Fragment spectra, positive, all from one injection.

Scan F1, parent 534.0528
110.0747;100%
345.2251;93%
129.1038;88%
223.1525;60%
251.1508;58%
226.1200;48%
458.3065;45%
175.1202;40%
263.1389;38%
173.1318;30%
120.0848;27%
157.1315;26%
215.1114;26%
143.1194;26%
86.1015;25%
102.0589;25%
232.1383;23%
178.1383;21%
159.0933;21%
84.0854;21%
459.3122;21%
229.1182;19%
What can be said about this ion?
Formula: undetermined. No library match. Eluted at 4.0 min.

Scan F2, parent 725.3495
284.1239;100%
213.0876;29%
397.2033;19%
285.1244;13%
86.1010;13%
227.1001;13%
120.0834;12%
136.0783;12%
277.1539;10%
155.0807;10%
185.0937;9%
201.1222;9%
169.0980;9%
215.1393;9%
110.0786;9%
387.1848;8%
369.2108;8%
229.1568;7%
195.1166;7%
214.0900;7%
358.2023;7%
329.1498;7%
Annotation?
Low-mass fragments fit 169.0980 C8H13N2O2+. Formula: undetermined. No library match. Eluted at 4.0 min.

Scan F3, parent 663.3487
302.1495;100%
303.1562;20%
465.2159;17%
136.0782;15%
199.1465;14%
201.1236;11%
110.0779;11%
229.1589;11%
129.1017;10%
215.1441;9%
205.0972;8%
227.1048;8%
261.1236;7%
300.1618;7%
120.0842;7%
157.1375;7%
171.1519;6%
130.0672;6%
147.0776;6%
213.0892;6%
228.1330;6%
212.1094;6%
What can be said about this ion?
[M+H]+ of C35H46N6O7; a weak lead is Tynorphin, CC(C)C(N)C(=O)NC(C(=O)NC(Cc1ccc(O)cc1)C(=O)N1CCCC1C(=O)NC(Cc1c[nH]c2ccccc12)C(=O)O)C(C)C or something close to it. This scan alone may not settle the call. Eluted at 4.0 min.
Possible structures for C35H46N6O7 [M+H]+ (probability): Tynorphin, CC(C)C(N)C(=O)NC(C(=O)NC(Cc1ccc(O)cc1)C(=O)N1CCCC1C(=O)NC(Cc1c[nH]c2ccccc12)C(=O)O)C(C)C 55%; something else 45%
Assigned peaks: 465.2159 = C25H29N4O5+; 303.1562 = C13H23N2O6+; 302.1495 = C14H18N6O2+•; 261.1236 = C14H17N2O3+; 229.1589 = C16H21O+; 227.1048 = C11H11N6+; 215.1441 = C15H19O+; 213.0892 = C10H9N6+; 205.0972 = C11H13N2O2+; 201.1236 = C9H17N2O3+; 147.0776 = C5H11N2O3+

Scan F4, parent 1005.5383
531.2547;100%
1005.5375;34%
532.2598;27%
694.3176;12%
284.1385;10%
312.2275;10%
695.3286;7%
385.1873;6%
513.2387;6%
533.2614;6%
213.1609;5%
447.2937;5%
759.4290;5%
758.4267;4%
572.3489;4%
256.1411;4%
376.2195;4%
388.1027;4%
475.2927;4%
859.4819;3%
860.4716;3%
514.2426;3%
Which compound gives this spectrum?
Best ion formula, uncertain: C50H73N10O12+. Some main peaks are unassigned, so the spectrum may be mixed. Eluted at 4.1 min.

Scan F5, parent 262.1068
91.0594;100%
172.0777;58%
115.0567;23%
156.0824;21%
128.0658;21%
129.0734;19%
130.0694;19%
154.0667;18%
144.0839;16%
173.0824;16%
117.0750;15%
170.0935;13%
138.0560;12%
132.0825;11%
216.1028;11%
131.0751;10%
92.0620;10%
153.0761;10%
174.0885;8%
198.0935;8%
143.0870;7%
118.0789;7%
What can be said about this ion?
Losses from the precursor: CH2O2 to 216.1028. Low-mass fragments fit 138.0560 C7H8NO2+. Formula: undetermined. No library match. Eluted at 4.1 min.

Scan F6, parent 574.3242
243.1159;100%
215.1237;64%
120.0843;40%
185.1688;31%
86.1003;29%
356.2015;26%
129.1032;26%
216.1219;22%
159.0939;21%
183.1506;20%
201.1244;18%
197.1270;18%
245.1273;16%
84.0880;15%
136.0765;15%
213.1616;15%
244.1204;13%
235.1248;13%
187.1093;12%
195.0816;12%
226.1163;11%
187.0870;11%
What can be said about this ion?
Low-mass fragments fit 136.0765 C8H10NO+, 129.1032 C6H13N2O+. Often a marker: 136.0765 (tyrosine immonium); isomers are possible. Formula: undetermined. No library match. Eluted at 4.1 min.

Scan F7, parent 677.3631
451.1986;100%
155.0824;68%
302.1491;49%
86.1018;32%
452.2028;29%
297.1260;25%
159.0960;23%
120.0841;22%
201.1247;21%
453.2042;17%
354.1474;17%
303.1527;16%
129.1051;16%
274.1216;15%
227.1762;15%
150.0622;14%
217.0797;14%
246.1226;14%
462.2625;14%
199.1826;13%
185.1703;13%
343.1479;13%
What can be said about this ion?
C33H53N6O7S+; most likely C33H52N6O7S as [M+H]+. No structure assigned. This scan alone may not settle the call. Eluted at 4.1 min.
Assigned peaks: 462.2625 = C24H36N3O6+; 451.1986 = C16H31N6O7S+; 343.1479 = C19H23N2O2S+; 227.1762 = C12H23N2O2+; 201.1247 = C9H17N2O3+; 159.0960 = C7H15N2S+; 155.0824 = C7H11N2O2+; 120.0841 = C5H14NS+

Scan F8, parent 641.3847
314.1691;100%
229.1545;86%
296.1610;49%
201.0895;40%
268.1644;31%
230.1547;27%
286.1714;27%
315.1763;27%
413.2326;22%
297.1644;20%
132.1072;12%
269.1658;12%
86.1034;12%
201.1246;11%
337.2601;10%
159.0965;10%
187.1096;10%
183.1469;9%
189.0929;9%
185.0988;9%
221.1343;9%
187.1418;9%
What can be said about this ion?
Best ion formula, uncertain: C30H53N6O9+. Eluted at 4.3 min.
Assigned peaks: 314.1691 = C9H24N5O7+; 296.1610 = C14H22N3O4+; 230.1547 = C15H20NO+; 201.1246 = C9H17N2O3+; 201.0895 = C9H9N6+

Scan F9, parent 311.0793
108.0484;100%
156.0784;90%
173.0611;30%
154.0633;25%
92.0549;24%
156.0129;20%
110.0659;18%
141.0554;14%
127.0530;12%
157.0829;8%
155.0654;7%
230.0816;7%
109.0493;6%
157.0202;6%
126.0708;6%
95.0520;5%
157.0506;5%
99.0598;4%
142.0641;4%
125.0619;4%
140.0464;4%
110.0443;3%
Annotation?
Likely Sulfadimethoxine, COc1cc(NS(=O)(=O)c2ccc(N)cc2)nc(OC)n1 (C12H14N4O4S, [M+H]+). Eluted at 4.3 min.
Possible structures for C12H14N4O4S [M+H]+ (probability): Sulfadimethoxine, COc1cc(NS(=O)(=O)c2ccc(N)cc2)nc(OC)n1 78%; Sulfadoxine, COc1ncnc(NS(=O)(=O)c2ccc(N)cc2)c1OC 8%; sulphamoprine, COc1cc(OC)nc(NS(=O)(=O)c2ccc(N)cc2)n1 7%; something else 7%
Assigned peaks: 156.0129 = C6H6NO2S+ from *S(=O)(=O)c1ccc(N)cc1; 154.0633 = C8H10O3+•; 141.0554 = C7H9O3+; 108.0484 = C3H10NOS+

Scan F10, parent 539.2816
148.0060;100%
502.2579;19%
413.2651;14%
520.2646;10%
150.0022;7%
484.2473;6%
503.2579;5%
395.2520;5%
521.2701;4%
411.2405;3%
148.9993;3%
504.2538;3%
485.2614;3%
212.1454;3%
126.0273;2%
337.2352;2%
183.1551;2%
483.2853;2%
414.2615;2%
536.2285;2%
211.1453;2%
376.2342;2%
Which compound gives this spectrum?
C26H45NNaO7S+; most likely C26H45NO7S as [M+Na]+. No structure assigned. What was isolated is the M+1 isotope of that ion. Eluted at 4.3 min.

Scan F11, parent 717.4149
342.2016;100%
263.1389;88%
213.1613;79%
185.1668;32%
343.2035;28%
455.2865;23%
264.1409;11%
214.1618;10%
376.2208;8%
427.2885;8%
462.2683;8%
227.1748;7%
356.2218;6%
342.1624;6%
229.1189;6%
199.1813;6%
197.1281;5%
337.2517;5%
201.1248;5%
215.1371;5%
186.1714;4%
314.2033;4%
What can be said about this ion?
C36H57N6O9+; most likely C36H56N6O9 as [M+H]+. No structure assigned. Eluted at 4.3 min.
Assigned peaks: 455.2865 = C22H39N4O6+; 427.2885 = C16H39N6O7+; 376.2208 = C15H30N5O6+; 263.1389 = C12H17N5O2+•; 229.1189 = C10H17N2O4+; 213.1613 = C11H21N2O2+; 201.1248 = C9H17N2O3+; 199.1813 = C11H23N2O+

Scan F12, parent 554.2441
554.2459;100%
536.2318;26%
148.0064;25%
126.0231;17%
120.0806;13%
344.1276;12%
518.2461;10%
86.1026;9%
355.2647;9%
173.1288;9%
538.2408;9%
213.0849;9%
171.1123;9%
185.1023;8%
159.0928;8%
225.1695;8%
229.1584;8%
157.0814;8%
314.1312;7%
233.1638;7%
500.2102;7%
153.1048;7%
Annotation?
Low-mass fragments fit 173.1288 C8H17N2O2+, 159.0928 C10H11N2+, 120.0806 C8H10N+. Often a marker: 159.0928 (tryptophan immonium), 120.0806 (phenylalanine immonium); isomers are possible. Formula: undetermined. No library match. Eluted at 4.4 min.

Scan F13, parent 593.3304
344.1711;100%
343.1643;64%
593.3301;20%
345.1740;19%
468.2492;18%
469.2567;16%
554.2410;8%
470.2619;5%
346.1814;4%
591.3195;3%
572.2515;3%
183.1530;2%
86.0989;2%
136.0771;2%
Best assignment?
C33H45N4O6+; most likely C33H44N4O6 as [M+H]+. No structure assigned. Eluted at 4.4 min.

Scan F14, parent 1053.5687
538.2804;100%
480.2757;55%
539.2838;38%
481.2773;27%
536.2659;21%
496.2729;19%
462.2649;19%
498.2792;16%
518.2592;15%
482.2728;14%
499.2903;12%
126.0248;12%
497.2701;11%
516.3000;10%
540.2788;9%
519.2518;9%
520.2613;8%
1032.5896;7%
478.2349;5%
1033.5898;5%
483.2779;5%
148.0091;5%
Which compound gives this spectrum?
Best ion formula, uncertain: C52H90N2NaO14S2+. Eluted at 4.4 min.
Assigned peaks: 126.0248 = C5H6N2S+•

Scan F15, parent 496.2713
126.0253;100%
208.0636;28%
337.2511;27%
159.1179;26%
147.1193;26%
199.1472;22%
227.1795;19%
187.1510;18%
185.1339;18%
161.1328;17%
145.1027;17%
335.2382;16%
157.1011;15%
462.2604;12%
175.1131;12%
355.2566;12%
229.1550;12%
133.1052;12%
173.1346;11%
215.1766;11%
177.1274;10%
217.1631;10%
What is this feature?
The ion is C26H42NO6S+. This scan alone may not settle the call. Eluted at 4.5 min.

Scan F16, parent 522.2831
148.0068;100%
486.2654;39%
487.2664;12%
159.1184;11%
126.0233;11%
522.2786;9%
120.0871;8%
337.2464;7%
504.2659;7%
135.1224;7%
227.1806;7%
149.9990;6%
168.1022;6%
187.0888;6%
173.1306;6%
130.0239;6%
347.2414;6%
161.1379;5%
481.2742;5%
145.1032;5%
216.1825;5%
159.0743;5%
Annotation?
C26H45NNaO6S+; most likely C26H45NO6S as [M+Na]+. No structure assigned. Class: Steroids and steroid derivatives. Eluted at 4.5 min.
Possible structures for C26H45NO6S [M+Na]+ (probability): Taurodeoxycholic acid, CC(CCC(=O)NCCS(=O)(=O)O)C1CCC2C3CCC4CC(O)CCC4(C)C3CC(O)C12C 11%; something else 89%
Assigned peaks: 347.2414 = C22H35OS+; 227.1806 = C17H23+; 168.1022 = C9H14NO2+; 159.1184 = C12H15+; 149.9990 = C5H5NNaOS+; 148.0068 = C4H6NO3S+; 126.0233 = C2H8NO3S+

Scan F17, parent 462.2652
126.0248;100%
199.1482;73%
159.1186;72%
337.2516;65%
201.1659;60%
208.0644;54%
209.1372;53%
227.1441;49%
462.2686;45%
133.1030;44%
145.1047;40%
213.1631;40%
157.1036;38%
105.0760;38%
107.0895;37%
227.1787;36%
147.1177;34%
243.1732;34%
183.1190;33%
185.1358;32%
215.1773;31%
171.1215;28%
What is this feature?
Best ion formula, uncertain: C26H40NO4S+. Eluted at 4.5 min.

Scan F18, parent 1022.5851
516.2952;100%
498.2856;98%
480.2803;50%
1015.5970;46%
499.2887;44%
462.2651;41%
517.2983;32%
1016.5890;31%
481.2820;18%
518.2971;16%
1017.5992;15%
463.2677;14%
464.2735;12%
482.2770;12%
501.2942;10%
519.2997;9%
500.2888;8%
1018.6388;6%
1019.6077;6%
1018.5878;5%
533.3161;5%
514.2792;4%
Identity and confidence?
Best ion formula, uncertain: C52H90N2NaO12S2+. What was isolated is the M+1 isotope of that ion. Eluted at 4.6 min.

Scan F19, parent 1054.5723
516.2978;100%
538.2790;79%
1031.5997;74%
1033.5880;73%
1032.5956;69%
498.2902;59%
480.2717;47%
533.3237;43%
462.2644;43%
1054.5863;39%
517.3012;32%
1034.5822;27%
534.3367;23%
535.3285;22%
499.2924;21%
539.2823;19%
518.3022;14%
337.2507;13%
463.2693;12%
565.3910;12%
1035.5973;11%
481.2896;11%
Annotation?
Best ion formula, uncertain: C52H90N2NaO14S2+. What was isolated is the M+1 isotope of that ion. Eluted at 4.6 min.

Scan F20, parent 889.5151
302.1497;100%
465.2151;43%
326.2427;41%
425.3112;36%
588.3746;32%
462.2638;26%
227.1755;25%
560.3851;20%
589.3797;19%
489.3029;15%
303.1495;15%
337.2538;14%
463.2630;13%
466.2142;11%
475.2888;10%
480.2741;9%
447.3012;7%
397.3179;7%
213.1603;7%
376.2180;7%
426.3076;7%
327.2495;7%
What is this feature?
[M+H]+ of C47H68N8O9; a weak lead is CC(C)CC(N)C(=O)NC(CC(C)C)C(=O)NC(C(=O)NC(C(=O)NC(Cc1ccc(O)cc1)C(=O)N1CCCC1C(=O)NC(Cc1c[nH]c2ccccc12)C(=O)O)C(C)C)C(C)C or something close to it. Eluted at 4.7 min.
Possible structures for C47H68N8O9 [M+H]+ (probability): CC(C)CC(N)C(=O)NC(CC(C)C)C(=O)NC(C(=O)NC(C(=O)NC(Cc1ccc(O)cc1)C(=O)N1CCCC1C(=O)NC(Cc1c[nH]c2ccccc12)C(=O)O)C(C)C)C(C)C 64%; something else 36%
Assigned peaks: 588.3746 = C26H50N7O8+; 480.2741 = C25H34N7O3+; 466.2142 = C29H28N3O3+; 397.3179 = C21H41N4O3+; 337.2538 = C24H33O+; 326.2427 = C15H30N6O2+•; 303.1495 = C20H19N2O+; 302.1497 = C14H18N6O2+•; 227.1755 = C12H23N2O2+; 213.1603 = C11H21N2O2+

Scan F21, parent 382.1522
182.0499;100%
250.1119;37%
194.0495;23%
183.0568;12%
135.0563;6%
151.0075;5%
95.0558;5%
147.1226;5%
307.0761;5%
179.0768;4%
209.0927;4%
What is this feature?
Likely CSc1nc(NCC=C(C)C)c2ncn(C3OC(CO)C(O)C3O)c2n1 (C16H23N5O4S, [M+H]+). Eluted at 4.8 min.
Possible structures for C16H23N5O4S [M+H]+ (probability): CSc1nc(NCC=C(C)C)c2ncn(C3OC(CO)C(O)C3O)c2n1 75%; something else 25%
Assigned peaks: 307.0761 = C14H15N2O4S+; 250.1119 = C10H20NO4S+; 209.0927 = C10H13N2O3+; 182.0499 = C6H8N5S+; 135.0563 = C7H7N2O+

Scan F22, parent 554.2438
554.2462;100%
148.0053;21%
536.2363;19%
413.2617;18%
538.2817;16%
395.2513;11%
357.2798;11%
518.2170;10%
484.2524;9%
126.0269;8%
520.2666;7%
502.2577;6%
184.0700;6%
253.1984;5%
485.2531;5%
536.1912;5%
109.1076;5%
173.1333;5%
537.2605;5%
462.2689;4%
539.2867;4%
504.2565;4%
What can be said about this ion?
Low-mass fragments fit 173.1333 C13H17+. Formula: undetermined. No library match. Eluted at 4.9 min.

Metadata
Organism: Mus musculus
Acquired on: maXis 4G
Material: duodenum
Treatment: glycocholic acid gavage
Extract: methanol-water (7:3)
Dataset: Bile acids gavage experiment
